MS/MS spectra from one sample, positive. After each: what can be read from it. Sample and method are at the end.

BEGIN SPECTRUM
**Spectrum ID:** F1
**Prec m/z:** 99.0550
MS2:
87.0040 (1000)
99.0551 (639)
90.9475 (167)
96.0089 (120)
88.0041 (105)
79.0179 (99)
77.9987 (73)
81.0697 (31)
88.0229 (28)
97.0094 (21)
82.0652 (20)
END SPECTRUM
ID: Composition C4H7N2O+; not identified further. A better scan would help confirm this. Some main peaks are unassigned, so the spectrum may be mixed. Elutes at 144 s.

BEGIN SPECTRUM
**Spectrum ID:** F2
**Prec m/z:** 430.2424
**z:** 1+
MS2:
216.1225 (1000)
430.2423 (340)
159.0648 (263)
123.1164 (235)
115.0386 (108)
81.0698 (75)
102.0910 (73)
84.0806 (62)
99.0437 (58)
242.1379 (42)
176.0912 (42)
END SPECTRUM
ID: [M+H]+ of C21H35NO8, probably COC(=O)CCC(=O)OCCN1C(C)(C)CC(OC(=O)CCC(=O)OC)CC1(C)C. Likely class: Carboxylic acids and derivatives. (p = 0.78). Elutes at 145 s.
Possible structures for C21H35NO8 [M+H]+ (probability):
- COC(=O)CCC(=O)OCCN1C(C)(C)CC(OC(=O)CCC(=O)OC)CC1(C)C 78%
- none of these 22%
Annotated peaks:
- m/z 81.0698 C6H9+
- m/z 84.0806 C5H10N+ tetrahydropyridinium (piperidine type)
- m/z 99.0437 C5H7O2+
- m/z 102.0910 C5H12NO+
- m/z 115.0386 C5H7O3+ (*C(=O)CCC(=O)OC)
- m/z 123.1164 C9H15+
- m/z 159.0648 C7H11O4+ (*CCOC(=O)CCC(=O)OC)
- m/z 176.0912 C7H14NO4+
- m/z 216.1225 C10H18NO4+
- m/z 242.1379 C12H20NO4+
- m/z 430.2423 precursor

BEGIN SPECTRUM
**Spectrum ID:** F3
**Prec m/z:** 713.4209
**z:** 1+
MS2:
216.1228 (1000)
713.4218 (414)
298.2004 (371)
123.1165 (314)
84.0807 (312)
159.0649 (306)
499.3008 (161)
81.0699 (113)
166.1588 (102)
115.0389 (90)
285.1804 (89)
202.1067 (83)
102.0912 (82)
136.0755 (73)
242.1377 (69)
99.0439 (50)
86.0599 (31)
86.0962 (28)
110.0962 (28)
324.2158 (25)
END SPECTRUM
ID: Best ion formula, uncertain: C36H61N2O12+. (p = 0.67). Elutes at 148 s.
Annotated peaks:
- m/z 81.0699 C6H9+
- m/z 84.0807 C5H10N+
- m/z 99.0439 C5H7O2+
- m/z 102.0912 C5H12NO+
- m/z 115.0389 C5H7O3+
- m/z 123.1165 C9H15+
- m/z 136.0755 C8H10NO+
- m/z 159.0649 C7H11O4+
- m/z 166.1588 C11H20N+
- m/z 202.1067 C9H16NO4+
- m/z 216.1228 C10H18NO4+
- m/z 242.1377 C12H20NO4+
- m/z 285.1804 C14H25N2O4+
- m/z 298.2004 C16H28NO4+
- m/z 499.3008 C25H43N2O8+
- m/z 713.4218 precursor

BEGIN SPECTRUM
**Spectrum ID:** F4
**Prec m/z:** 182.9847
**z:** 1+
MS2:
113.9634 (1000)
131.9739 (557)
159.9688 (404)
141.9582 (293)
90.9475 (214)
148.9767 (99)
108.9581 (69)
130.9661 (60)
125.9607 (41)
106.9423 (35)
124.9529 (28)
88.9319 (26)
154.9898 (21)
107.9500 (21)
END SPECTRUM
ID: Reads as inorganic or metal-containing ion. (p = 0.80). Elutes at 152 s.

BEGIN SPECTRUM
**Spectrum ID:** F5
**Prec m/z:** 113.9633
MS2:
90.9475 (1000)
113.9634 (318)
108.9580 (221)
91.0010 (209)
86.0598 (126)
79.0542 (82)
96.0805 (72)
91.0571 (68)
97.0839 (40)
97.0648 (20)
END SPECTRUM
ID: No formula scored well. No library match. Elutes at 153 s.

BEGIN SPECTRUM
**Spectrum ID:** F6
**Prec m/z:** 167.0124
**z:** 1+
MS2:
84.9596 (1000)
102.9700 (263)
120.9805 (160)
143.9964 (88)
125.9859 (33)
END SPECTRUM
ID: Reads as inorganic or metal-containing ion. (p = 0.80). Elutes at 158 s.

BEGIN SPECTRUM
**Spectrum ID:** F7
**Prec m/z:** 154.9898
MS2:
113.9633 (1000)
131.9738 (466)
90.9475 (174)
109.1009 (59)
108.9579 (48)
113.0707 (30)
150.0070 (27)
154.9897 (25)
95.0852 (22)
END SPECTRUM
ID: Reads as inorganic or metal-containing ion. (p = 0.80). Elutes at 160 s.

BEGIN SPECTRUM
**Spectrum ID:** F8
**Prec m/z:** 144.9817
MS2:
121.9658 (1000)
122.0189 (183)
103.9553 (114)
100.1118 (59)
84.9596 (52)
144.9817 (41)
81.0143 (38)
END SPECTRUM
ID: Reads as inorganic or metal-containing ion. (p = 0.80). Elutes at 160 s.

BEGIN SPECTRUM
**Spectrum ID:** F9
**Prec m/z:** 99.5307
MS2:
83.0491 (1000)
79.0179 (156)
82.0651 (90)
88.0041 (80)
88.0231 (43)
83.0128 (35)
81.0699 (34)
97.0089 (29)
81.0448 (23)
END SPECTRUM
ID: No formula scored well. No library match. Elutes at 163 s.

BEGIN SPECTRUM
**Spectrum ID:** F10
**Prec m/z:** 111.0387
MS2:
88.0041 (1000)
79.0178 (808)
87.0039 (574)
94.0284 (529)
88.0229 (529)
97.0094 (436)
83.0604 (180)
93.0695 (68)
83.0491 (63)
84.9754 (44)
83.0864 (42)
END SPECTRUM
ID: No formula scored well. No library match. Elutes at 164 s.

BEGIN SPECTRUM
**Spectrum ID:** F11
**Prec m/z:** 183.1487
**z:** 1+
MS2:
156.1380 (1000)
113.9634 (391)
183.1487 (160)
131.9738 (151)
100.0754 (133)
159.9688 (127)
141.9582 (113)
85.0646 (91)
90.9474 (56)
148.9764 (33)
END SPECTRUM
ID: C10H19N2O+; most likely C10H18N2O as [M+H]+. No structure assigned. A better scan would help confirm this. (p = 0.89). Elutes at 164 s.
Annotated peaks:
- m/z 85.0646 C5H9O+ (C5H10N2 lost)
- m/z 100.0754 C5H10NO+ (C5H9N lost)
- m/z 156.1380 C9H18NO+ (HCN lost)
- m/z 183.1487 precursor

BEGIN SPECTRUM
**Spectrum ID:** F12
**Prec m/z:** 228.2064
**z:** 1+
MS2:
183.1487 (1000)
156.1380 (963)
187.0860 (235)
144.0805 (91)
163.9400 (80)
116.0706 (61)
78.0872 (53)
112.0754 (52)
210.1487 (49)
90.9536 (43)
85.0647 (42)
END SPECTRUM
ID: Best ion formula, uncertain: C12H26N3O+. (p = 0.85). Elutes at 164 s.
Annotated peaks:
- m/z 85.0647 C5H9O+
- m/z 112.0754 C6H10NO+
- m/z 156.1380 C9H18NO+ (C3H8N2 lost)
- m/z 183.1487 C10H19N2O+ (C2H7N lost)

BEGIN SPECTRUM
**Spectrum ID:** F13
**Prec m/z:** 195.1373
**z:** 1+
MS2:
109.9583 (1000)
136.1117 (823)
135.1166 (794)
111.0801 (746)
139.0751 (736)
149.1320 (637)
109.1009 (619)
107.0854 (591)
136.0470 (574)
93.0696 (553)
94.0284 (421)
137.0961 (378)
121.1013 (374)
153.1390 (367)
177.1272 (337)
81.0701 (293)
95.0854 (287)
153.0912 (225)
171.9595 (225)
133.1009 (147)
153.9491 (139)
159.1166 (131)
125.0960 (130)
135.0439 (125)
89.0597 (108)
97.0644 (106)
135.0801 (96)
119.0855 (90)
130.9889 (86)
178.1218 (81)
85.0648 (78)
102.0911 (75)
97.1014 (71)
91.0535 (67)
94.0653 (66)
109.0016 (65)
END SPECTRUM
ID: C12H19O2+; most likely C12H18O2 as [M+H]+. No structure assigned. (p = 0.85). Elutes at 167 s.
Annotated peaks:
- m/z 81.0701 C6H9+
- m/z 85.0648 C5H9O+
- m/z 91.0535 C7H7+
- m/z 93.0696 C7H9+
- m/z 95.0854 C7H11+
- m/z 97.0644 C6H9O+ (C6H10O lost)
- m/z 97.1014 C7H13+ (C5H6O2 lost)
- m/z 107.0854 C8H11+ (C4H8O2 lost)
- m/z 109.1009 C8H13+ (C4H6O2 lost)
- m/z 111.0801 C7H11O+ (C5H8O lost)
- m/z 119.0855 C9H11+ (C3H8O2 lost)
- m/z 121.1013 C9H13+ (C3H6O2 lost)
- m/z 125.0960 C8H13O+ (C4H6O lost)
- m/z 133.1009 C10H13+ (C2H6O2 lost)
- m/z 135.0801 C9H11O+ (C3H8O lost)
- m/z 135.1166 C10H15+ (C2H4O2 lost)
- m/z 137.0961 C9H13O+ (C3H6O lost)
- m/z 139.0751 C8H11O2+ (C4H8 lost)
- m/z 149.1320 C11H17+ (CH2O2 lost)
- m/z 153.0912 C9H13O2+ (C3H6 lost)
- m/z 159.1166 C12H15+ (2 H2O lost)
- m/z 177.1272 C12H17O+ (H2O lost)

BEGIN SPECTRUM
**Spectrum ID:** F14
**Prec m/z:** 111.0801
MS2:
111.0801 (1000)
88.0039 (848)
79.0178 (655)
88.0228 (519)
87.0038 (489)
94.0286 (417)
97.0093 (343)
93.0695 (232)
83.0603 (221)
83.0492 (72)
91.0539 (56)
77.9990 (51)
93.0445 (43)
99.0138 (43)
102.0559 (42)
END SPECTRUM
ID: Best ion formula, uncertain: C7H11O+. Possibly formed in the source. Some main peaks are unassigned, so the spectrum may be mixed. Elutes at 167 s.

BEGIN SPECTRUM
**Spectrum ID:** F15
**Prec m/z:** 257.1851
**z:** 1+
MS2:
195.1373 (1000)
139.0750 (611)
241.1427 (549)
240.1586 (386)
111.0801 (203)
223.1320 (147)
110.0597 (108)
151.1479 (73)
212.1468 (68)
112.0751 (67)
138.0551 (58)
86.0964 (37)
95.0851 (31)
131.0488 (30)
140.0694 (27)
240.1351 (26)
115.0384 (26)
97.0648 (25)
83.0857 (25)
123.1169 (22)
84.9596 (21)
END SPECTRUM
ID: C13H25N2O3+; most likely C13H21NO3 as [M+NH4]+. No structure assigned. (p = 0.82). Elutes at 167 s.
Annotated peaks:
- m/z 110.0597 C6H8NO+
- m/z 111.0801 C7H11O+
- m/z 112.0751 C6H10NO+
- m/z 138.0551 C7H8NO2+
- m/z 139.0750 C8H11O2+
- m/z 151.1479 C11H19+
- m/z 195.1373 C12H19O2+ (CH6N2O lost)
- m/z 240.1586 C13H22NO3+ (NH3 lost)

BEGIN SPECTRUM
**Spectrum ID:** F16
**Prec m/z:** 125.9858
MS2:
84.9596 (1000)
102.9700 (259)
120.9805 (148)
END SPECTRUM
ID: Likely calcium adduct ion: CaC3H4NO2+. (p = 0.65). Elutes at 174 s.

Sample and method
Source: Homo sapiens
Acquired on: Q Exactive
Preparation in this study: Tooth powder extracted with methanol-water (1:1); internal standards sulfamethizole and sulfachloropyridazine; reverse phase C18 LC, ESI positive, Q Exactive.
Material: tooth powder
Method: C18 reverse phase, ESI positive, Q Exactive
Extract: methanol-water (1:1)
Clinical group: no disease reported
Study: phase2 1000 teeth
Keywords: Teeth, Stains
